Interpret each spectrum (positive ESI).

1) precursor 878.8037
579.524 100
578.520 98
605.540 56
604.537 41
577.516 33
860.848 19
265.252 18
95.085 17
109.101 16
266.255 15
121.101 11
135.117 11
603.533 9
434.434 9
Ion formula probably C55H106NO6+. The selected precursor is its M+2 isotope peak. Retention time: 28.4 min.

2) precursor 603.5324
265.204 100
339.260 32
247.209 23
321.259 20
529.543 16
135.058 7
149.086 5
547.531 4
The ion is C39H71O4+. This scan alone may not settle the call. Much of the strong signal is not assigned to this ion. Retention time: 28.4 min.

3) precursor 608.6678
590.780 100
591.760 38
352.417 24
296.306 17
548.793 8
Likely inorganic or metal-containing ion. This scan alone may not settle the call. Confidence 0.78. Retention time: 28.5 min.

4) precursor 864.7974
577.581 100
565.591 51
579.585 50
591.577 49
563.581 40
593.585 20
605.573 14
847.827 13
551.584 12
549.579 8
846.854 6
Ion formula probably C54H106NO6+. This scan alone may not settle the call. Retention time: 28.5 min.

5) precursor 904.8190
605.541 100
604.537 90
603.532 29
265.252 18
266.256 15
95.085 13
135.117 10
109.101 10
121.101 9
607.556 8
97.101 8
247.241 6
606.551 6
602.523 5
Ion formula probably C57H108NO6+. The selected precursor is its M+2 isotope peak. Retention time: 28.5 min.

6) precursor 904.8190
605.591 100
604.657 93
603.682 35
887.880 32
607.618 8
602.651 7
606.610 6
Ion formula probably C57H108NO6+. The selected precursor is its M+2 isotope peak. Retention time: 28.5 min.

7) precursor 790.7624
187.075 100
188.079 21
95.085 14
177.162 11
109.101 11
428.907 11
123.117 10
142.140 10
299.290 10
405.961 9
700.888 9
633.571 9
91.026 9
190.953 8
Ion formula probably C51H100NO4+. This scan alone may not settle the call. Retention time: 28.5 min.

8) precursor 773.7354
97.101 100 C7H13+
95.085 75 C7H11+
111.116 69 C8H15+
109.101 69 C8H13+
123.116 39 C9H15+
135.116 24 C10H15+
137.132 22 C10H17+
121.101 18 C9H13+
149.132 18 C11H17+
125.132 17 C9H17+
151.148 13 C11H19+
471.453 10 C33H59O+
237.221 10 C16H29O+
191.178 9 C14H23+
Ion formula probably C51H97O4+. Confidence 0.68. Retention time: 28.5 min.

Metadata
Source given for the study: soil microbial community
Mass spectrometer: LTQ Orbitrap Velos Pro
Study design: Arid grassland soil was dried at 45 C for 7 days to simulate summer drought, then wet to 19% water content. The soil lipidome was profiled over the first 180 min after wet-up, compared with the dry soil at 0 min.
Preparation in this study: Soil extracted with MPLEx (chloroform/methanol/water); lipid layer analysed by reversed-phase LC-MS/MS (CSH C18, 34 min gradient) on an LTQ Orbitrap Velos Pro, positive mode, HCD and CID.
Treatment: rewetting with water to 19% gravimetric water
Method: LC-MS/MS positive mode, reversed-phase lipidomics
Time: 30 min after wet-up
Material: arid grassland soil
Study: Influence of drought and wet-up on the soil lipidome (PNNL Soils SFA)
